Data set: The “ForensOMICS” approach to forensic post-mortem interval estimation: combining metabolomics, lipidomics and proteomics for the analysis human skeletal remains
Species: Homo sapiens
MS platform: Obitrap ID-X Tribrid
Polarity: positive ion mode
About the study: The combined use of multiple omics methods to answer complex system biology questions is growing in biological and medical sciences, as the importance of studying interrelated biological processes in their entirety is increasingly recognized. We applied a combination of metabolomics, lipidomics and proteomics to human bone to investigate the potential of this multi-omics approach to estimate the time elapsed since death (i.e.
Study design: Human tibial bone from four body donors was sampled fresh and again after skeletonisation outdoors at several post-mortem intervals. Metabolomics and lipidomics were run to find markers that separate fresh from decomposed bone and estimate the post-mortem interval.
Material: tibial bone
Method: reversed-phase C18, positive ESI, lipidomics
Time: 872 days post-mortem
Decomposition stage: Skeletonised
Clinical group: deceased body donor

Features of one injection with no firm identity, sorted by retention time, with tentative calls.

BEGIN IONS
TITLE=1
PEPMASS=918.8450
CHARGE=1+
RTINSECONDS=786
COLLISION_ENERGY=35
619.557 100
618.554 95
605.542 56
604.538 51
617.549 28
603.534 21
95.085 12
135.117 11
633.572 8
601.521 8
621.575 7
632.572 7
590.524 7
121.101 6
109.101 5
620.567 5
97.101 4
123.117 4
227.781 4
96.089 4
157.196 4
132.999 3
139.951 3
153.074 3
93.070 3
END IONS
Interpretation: Composition C58H112NO6+; not identified further.

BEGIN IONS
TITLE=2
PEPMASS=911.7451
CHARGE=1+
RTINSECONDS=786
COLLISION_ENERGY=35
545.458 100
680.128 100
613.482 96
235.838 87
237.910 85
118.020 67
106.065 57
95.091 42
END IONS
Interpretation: Composition C56H104KO6+; not identified further. Another ion of the same compound would help confirm this. Much of the strong signal is not assigned to this ion.

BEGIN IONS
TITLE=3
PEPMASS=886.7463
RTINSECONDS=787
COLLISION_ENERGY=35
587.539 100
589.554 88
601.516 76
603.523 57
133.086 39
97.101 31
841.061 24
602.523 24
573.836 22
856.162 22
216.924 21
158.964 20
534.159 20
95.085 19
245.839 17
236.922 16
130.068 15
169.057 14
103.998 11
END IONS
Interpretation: Fragments with one fitting formula: 97.101 C7H13+, 95.085 C7H11+.

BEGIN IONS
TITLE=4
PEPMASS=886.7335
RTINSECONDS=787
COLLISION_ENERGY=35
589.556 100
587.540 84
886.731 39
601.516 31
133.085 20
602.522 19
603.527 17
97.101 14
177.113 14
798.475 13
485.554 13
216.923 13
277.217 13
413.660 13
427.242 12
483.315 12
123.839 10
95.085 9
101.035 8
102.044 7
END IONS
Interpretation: Fragments with one fitting formula: 97.101 C7H13+, 95.085 C7H11+.

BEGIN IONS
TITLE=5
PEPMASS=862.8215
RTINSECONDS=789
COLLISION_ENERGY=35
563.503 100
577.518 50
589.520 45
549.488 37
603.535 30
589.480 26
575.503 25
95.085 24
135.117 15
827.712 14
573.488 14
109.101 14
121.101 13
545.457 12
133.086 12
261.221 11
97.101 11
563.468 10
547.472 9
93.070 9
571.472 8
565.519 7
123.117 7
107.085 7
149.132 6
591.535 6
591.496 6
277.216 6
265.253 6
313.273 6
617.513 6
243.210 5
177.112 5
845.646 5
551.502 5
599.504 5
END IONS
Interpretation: Best ion formula, uncertain: C55H108NO5+. The spectrum may be mixed.
Peak assignments: 591.535 = C38H71O4+; 577.518 = C37H69O4+; 565.519 = C36H69O4+; 563.503 = C36H67O4+; 551.502 = C35H67O4+; 549.488 = C35H65O4+; 313.273 = C19H37O3+; 277.216 = C18H29O2+; 265.253 = C18H33O+; 261.221 = C18H29O+; 243.210 = C18H27+; 149.132 = C11H17+; 123.117 = C9H15+; 109.101 = C8H13+; 107.085 = C8H11+; 97.101 = C7H13+; 95.085 = C7H11+; 93.070 = C7H9+

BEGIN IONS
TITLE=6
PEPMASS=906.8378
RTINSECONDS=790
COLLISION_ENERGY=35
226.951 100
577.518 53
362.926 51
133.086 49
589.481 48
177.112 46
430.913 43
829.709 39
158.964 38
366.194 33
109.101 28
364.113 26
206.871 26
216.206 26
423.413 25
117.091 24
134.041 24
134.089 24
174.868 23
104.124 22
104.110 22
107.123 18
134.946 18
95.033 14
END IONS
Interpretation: Best ion formula, uncertain: C57H110NO6+. The selected precursor is its M+2 isotope peak. The spectrum may be mixed.

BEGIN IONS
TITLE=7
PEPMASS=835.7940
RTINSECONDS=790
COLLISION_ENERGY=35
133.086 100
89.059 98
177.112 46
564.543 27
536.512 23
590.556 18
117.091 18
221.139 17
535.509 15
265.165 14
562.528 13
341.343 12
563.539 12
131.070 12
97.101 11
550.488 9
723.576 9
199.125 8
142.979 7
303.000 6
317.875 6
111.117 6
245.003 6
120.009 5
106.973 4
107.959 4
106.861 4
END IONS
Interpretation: Best ion formula, uncertain: C53H104NO5+. The spectrum may be mixed.

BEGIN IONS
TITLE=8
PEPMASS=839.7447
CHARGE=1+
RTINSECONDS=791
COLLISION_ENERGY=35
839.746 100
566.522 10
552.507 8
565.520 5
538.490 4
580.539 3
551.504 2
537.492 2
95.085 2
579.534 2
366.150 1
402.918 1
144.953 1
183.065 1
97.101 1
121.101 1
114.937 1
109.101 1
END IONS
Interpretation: Composition C53H100NaO5+; not identified further. Another ion of the same compound would help confirm this.
